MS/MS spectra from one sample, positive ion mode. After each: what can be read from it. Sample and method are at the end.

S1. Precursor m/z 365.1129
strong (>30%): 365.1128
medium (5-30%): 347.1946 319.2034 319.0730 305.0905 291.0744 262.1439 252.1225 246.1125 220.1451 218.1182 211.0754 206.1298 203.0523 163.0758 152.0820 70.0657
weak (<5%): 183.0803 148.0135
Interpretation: Precursor loses C2H6O to 319.0730. Small ions: 70.0657 C4H8N+. Often a marker: 70.0657 (proline immonium); isomers are possible. No confident formula. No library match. RT = 11.3 min

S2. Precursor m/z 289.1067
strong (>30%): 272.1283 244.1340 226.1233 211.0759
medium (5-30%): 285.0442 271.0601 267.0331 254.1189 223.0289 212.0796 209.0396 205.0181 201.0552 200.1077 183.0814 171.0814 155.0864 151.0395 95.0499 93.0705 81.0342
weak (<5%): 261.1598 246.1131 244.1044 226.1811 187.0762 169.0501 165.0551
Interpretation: Ion formula probably C16H17O5+. The call may need more than this one scan. Some main peaks are unassigned, so the spectrum may be mixed. RT = 11.4 min

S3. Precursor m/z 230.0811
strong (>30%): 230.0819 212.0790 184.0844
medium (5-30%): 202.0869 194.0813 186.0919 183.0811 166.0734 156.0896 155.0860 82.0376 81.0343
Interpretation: Ion formula probably C13H12NO3+. Some main peaks are unassigned, so the spectrum may be mixed. RT = 11.4 min

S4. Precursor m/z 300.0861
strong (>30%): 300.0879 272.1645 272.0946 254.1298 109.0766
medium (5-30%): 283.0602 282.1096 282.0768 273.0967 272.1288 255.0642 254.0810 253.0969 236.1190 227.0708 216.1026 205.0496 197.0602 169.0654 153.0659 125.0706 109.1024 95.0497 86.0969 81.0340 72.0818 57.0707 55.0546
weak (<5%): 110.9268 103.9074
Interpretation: Ion formula probably C16H14NO5+. This scan alone may not settle the call. RT = 11.4 min

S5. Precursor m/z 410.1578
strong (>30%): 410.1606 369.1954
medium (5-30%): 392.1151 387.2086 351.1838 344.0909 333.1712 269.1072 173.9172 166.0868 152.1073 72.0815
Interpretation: Small ions: 152.1073 C9H14NO+, 72.0815 C4H10N+. No confident formula. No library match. RT = 11.4 min

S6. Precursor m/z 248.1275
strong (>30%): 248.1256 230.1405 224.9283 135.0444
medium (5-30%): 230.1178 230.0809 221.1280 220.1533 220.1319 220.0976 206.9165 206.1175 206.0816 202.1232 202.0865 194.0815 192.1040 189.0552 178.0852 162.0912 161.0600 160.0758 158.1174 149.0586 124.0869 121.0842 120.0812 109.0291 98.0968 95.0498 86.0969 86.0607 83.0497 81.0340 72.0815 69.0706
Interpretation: Precursor loses H2O to 230.1178, C2H4 to 220.0976, C2H2O to 206.1175, CH2O2 to 202.1232. Small ions: 120.0812 C8H10N+, 109.0291 C6H5O2+, 98.0968 C6H12N+, 95.0498 C6H7O+, 86.0969 C5H12N+, 86.0607 C4H8NO+, 83.0497 C5H7O+, 81.0340 C5H5O+, 72.0815 C4H10N+, 69.0706 C5H9+. Often a marker: 120.0812 (phenylalanine immonium); isomers are possible. No confident formula. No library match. RT = 11.4 min

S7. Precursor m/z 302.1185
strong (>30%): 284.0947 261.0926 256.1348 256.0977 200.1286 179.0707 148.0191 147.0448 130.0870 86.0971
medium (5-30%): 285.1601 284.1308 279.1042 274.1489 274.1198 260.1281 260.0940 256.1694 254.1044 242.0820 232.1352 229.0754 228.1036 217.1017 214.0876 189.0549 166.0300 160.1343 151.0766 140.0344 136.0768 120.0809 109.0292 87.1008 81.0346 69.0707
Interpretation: Small ions: 160.1343 C8H18NO2+, 151.0766 C9H11O2+, 140.0344 C6H6NO3+, 136.0768 C8H10NO+, 130.0870 C6H12NO2+, 120.0809 C8H10N+, 109.0292 C6H5O2+, 86.0971 C5H12N+, 69.0707 C5H9+. Often a marker: 136.0768 (tyrosine immonium), 120.0809 (phenylalanine immonium), 86.0971 (leucine or isoleucine immonium); isomers are possible. Ranked ion formulas (unconfirmed): C17H17FNO3+ 0.38; C20H16NO2+ 0.15. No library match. RT = 11.4 min

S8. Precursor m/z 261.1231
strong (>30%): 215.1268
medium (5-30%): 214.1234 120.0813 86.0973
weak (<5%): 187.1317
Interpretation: Ion formula probably C14H17N2O3+. Some main peaks are unassigned, so the spectrum may be mixed. RT = 11.4 min

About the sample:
Source given for the study: cereal vinegar sediment (food)
Acquired on: Q Exactive HF-X
Extract: 80% methanol
Material: cereal vinegar sediment
Method: positive mode, HSS T3, Q Exactive HF-X
Data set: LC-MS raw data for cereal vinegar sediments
Tags: cereal vinegar sediment, LC-MS
